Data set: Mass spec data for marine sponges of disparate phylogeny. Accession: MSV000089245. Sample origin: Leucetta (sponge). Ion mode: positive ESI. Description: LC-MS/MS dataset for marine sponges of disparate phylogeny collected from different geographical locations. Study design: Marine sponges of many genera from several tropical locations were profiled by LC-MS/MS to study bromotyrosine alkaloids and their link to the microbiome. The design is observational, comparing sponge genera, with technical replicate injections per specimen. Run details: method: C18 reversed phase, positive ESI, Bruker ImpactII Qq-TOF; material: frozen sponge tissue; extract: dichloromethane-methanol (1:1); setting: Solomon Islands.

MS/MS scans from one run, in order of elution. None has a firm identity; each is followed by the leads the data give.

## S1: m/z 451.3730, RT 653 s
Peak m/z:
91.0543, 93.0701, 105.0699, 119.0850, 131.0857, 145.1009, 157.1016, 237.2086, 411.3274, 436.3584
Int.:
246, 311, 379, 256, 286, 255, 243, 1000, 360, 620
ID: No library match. Candidate ion formulas, none certain: C27H51N2OS+ 0.11. Low-mass fragments fit 157.1016 C12H13+, 105.0699 C8H9+, 93.0701 C7H9+, 91.0543 C7H7+. Commonly read as 91.0543 (benzyl or tropylium), though other structures fit.

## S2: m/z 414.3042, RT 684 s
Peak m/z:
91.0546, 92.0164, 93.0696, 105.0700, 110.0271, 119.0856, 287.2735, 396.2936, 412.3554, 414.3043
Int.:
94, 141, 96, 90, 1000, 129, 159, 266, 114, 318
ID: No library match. Candidate ion formulas, none certain: C23H44NO3S+ 0.68. Top candidate: [M+H]+ of C23H43NO3S. Assuming C23H44NO3S+: fragments: 396.2936 C23H42NO2S+, 287.2735 C21H35+, 119.0856 C9H11+, 110.0271 C2H8NO2S+, 105.0700 C8H9+, 93.0696 C7H9+, 92.0164 C2H6NOS+, 91.0546 C7H7+. Neutral losses: H2O to 396.2936.

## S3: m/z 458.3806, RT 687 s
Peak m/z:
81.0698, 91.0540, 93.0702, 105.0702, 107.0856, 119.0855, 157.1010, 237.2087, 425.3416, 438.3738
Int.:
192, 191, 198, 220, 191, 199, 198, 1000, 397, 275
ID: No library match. Formula: undetermined. Neutral losses: HF to 438.3738. Low-mass fragments fit 157.1010 C12H13+, 119.0855 C9H11+, 107.0856 C8H11+, 105.0702 C8H9+, 93.0702 C7H9+, 91.0540 C7H7+, 81.0698 C6H9+. Commonly read as 91.0540 (benzyl or tropylium), though other structures fit.

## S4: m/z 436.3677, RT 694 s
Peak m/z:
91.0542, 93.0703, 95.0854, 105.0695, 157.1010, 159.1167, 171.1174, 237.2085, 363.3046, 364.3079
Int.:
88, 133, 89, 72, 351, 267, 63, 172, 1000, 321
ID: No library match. Formula: undetermined. Low-mass fragments fit 171.1174 C13H15+, 159.1167 C12H15+, 157.1010 C12H13+, 105.0695 C8H9+, 95.0854 C7H11+, 93.0703 C7H9+, 91.0542 C7H7+.

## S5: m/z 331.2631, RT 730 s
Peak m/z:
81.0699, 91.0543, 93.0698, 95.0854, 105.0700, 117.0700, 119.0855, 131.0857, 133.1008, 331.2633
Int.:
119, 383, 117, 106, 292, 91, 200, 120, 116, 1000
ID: C22H35O2+; most likely C22H34O2 as [M+H]+. No structure assigned. Class: Fatty Acyls.
Peak assignments: 81.0699: C6H9+; 91.0543: C7H7+; 93.0698: C7H9+; 95.0854: C7H11+; 105.0700: C8H9+; 117.0700: C9H9+; 119.0855: C9H11+; 331.2633: C22H35O2+ (precursor)

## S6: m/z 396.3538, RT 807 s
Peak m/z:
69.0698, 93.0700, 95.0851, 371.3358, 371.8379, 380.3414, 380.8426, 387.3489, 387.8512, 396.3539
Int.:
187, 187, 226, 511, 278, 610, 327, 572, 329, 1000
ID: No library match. Formula: undetermined. Low-mass fragments fit 95.0851 C7H11+, 93.0700 C7H9+, 69.0698 C5H9+.

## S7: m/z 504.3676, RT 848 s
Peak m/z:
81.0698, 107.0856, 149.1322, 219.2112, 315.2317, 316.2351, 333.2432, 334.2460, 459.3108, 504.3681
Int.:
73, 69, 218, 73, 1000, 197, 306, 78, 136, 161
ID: C30H50NO5+; most likely C30H46O5 as [M+NH4]+. No structure assigned.
Peak assignments: 81.0698: C6H9+; 107.0856: C8H11+; 149.1322: C11H17+; 219.2112: C16H27+; 315.2317: C21H31O2+; 333.2432: C21H33O3+; 459.3108: C28H43O5+ (C2H7N lost); 504.3681: C30H50NO5+ (precursor)

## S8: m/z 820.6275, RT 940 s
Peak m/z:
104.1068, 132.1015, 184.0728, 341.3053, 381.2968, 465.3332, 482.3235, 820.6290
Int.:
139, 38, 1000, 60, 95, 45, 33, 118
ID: C48H87NO7P+; most likely C48H86NO7P as [M+H]+. No structure assigned.
Peak assignments: 104.1068: C5H14NO+; 184.0728: C5H15NO4P+; 341.3053: C21H41O3+; 381.2968: C23H41O4+; 465.3332: C24H50O6P+; 820.6290: C48H87NO7P+ (precursor)

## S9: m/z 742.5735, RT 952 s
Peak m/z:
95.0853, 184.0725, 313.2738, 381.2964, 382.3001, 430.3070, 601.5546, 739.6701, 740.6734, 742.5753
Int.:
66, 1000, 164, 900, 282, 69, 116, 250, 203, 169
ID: Best ion formula, uncertain: C42H81NO7P+.

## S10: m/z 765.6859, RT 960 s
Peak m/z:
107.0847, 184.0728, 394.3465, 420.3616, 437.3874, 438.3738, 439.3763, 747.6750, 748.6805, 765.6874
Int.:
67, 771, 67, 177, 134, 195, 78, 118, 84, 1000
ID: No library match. Formula: undetermined. Neutral losses: H2O to 747.6750.

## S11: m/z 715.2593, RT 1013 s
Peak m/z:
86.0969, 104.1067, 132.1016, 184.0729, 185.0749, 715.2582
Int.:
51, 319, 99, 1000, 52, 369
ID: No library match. Formula: undetermined. Low-mass fragments fit 104.1067 C5H14NO+, 86.0969 C5H12N+. Commonly read as 104.1067 (choline), though other structures fit.

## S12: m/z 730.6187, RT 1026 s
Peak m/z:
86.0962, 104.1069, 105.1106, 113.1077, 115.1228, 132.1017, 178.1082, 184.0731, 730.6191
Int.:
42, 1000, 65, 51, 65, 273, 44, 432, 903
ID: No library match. Formula: undetermined. Low-mass fragments fit 115.1228 C6H15N2+, 113.1077 C6H13N2+, 104.1069 C5H14NO+. Commonly read as 104.1069 (choline), though other structures fit.

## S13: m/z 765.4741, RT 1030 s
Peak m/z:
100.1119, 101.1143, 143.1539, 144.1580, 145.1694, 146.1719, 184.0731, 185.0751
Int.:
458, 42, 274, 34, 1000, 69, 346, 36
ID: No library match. Formula: undetermined. Low-mass fragments fit 145.1694 C8H21N2+, 143.1539 C8H19N2+, 100.1119 C6H14N+.

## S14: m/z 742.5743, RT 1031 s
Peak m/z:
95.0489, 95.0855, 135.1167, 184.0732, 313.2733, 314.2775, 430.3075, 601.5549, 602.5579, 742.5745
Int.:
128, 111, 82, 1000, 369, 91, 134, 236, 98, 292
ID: Best ion formula, uncertain: C42H81NO7P+. Class: Glycerophospholipids.
Peak assignments: 95.0489: C6H7O+; 95.0855: C7H11+; 135.1167: C10H15+; 184.0732: C5H15NO4P+; 313.2733: C19H37O3+; 430.3075: C23H45NO4P+; 601.5549: C40H73O3+; 742.5745: C42H81NO7P+ (precursor)

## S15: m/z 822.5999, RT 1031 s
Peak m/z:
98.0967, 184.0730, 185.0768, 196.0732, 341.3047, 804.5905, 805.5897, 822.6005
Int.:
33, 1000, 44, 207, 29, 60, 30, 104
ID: Best ion formula, uncertain: C47H85NO8P+. Class: Glycerophospholipids. This scan alone may not settle the call.
Peak assignments: 184.0730: C5H15NO4P+; 196.0732: C6H15NO4P+; 804.5905: C47H83NO7P+ (H2O lost); 822.6005: C47H85NO8P+ (precursor)

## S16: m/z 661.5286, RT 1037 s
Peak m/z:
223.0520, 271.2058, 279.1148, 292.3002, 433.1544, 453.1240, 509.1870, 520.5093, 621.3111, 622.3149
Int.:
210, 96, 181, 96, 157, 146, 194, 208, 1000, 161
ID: Composition C36H74N2O6P+; not identified further. Some main peaks are unassigned, so the spectrum may be mixed.

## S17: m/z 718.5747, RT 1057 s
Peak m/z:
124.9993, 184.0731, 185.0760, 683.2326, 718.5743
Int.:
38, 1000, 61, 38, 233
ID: Probably PC O-32:1, C40H80NO7P, as [M+H]+.
Peak assignments: 184.0731: C5H15NO4P+; 718.5743: C40H81NO7P+ (precursor)

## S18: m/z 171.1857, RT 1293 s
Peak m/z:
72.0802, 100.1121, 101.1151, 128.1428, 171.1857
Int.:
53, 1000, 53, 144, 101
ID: C10H23N2+; most likely C10H22N2 as [M+H]+. No structure assigned.
Peak assignments: 72.0802: C4H10N+ (C6H13N lost); 100.1121: C6H14N+ (C4H9N lost); 128.1428: C8H18N+ (C2H5N lost); 171.1857: C10H23N2+ (precursor)

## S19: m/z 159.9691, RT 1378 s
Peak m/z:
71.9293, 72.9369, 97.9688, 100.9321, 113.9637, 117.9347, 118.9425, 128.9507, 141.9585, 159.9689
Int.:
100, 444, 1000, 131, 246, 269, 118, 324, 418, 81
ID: Likely inorganic or metal-containing ion.
